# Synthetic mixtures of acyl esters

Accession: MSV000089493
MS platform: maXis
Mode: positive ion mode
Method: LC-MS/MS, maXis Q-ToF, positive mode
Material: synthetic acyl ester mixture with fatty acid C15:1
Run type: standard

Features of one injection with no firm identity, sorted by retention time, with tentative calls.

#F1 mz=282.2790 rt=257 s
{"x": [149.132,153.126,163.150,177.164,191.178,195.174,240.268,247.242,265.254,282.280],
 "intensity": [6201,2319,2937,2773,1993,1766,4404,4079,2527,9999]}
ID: Tentative formulas, best first: C18H36NO+ (43% of fragment height). If right, neutral C18H35NO, [M+H]+. Assuming C18H36NO+: fragment formulas: 247.242 C18H31+, 240.268 C16H34N+, 195.174 C13H23O+, 153.126 C10H17O+, 149.132 C11H17+. Precursor loses H2O + NH3 to 247.242, C2H2O to 240.268.

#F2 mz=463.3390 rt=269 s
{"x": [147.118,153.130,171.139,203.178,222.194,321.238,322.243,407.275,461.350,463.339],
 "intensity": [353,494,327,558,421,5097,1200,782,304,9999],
 "assignment": ["","","","C15H23+","","C18H34NaO3+","","C22H40NaO5+ loss of C4H8","","precursor"]}
ID: Tentative composition C26H48NaO5+. This scan alone may not settle the call. (p = 0.78)

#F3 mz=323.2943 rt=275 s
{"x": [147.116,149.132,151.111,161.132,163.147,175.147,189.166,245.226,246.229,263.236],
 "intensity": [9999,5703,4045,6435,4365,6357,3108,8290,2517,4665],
 "assignment": ["C11H15+","C11H17+","C10H15O+","C12H17+","C12H19+","C13H19+","","C18H29+ loss of C3H10O2","","C18H31O+ loss of C3H8O"]}
ID: Tentatively the lipid FA 18:2 ester of isopropanol (C21H38O2, [M+H]+). (p = 0.63)

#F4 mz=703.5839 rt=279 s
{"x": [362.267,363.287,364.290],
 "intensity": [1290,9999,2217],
 "assignment": ["","C21H40NaO3+",""]}
ID: Tentative composition C42H80NaO6+. This ion alone may not settle the call. (p = 0.88)

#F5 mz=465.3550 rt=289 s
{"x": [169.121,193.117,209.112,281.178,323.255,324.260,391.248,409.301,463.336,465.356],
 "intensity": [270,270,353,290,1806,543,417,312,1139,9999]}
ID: Tentative composition C26H50NaO5+. This ion alone may not settle the call.

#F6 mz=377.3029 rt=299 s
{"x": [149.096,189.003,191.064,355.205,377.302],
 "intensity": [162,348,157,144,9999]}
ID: The ion is C22H42NaO3+. This ion alone may not settle the call.

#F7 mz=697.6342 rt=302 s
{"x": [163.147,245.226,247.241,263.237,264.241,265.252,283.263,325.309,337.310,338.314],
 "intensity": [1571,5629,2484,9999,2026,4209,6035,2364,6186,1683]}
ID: By mass alone: 163.147 C12H19+.

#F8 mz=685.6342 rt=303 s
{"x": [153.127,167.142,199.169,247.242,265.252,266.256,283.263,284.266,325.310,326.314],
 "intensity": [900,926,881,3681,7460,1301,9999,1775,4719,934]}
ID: The ion is C42H85O6+.

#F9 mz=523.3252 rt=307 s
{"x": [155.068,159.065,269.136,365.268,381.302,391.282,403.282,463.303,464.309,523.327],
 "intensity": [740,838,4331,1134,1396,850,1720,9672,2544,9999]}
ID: Precursor loses C2H4O2 to 463.303. By mass alone: 159.065 C7H11O4+.

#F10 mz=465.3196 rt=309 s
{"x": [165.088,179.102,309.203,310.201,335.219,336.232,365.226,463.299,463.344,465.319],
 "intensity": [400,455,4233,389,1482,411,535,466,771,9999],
 "assignment": ["C8H14NaO2+","","C16H30NaO4+","","C18H32NaO4+","","","","","precursor"]}
ID: Tentative composition C25H46NaO6+. This scan alone may not settle the call. (p = 0.69)

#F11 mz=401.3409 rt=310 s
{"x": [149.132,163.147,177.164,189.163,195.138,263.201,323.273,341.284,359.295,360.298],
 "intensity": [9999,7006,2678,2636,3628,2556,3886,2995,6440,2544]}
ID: By mass alone: 163.147 C12H19+, 149.132 C11H17+.

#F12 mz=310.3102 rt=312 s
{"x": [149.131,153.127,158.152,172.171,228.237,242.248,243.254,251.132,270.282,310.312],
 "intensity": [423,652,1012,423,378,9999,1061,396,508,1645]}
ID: The ion is C20H40NO+.

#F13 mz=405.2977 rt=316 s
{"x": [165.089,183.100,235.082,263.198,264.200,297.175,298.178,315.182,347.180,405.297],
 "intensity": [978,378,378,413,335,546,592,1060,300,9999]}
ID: The ion is C23H42NaO4+. This ion alone may not settle the call.

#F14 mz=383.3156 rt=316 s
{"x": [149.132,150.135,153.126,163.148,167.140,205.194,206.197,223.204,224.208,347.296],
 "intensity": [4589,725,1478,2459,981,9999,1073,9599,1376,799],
 "assignment": ["C11H17+","","C10H17O+","C12H19+","","C15H25+","","","",""]}
ID: Ion C23H43O4+, likely [M+H]+ of C23H42O4; structure open. Class: Fatty Acyls. (p = 0.87).
Candidates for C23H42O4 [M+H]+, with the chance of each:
  CCCCC=CCCCCCCCCC(=O)OC(CCCCC)CC(=O)O: 0.30
  3-[(Z)-pentadec-9-enoyl]oxyoctanoic acid, CCCCCC=CCCCCCCCC(=O)OC(CCCCC)CC(=O)O: 0.27
  5-[(Z)-pentadec-9-enoyl]oxyoctanoic acid, CCCCCC=CCCCCCCCC(=O)OC(CCC)CCCC(=O)O: 0.03
  none of these: 0.40

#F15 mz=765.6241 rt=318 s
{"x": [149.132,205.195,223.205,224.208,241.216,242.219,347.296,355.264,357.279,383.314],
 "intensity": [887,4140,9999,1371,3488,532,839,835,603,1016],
 "assignment": ["C11H17+","C15H25+","C15H27O+","","C15H29O2+","","","","","C23H43O4+"]}
ID: Tentative composition C46H85O8+. (p = 0.79)
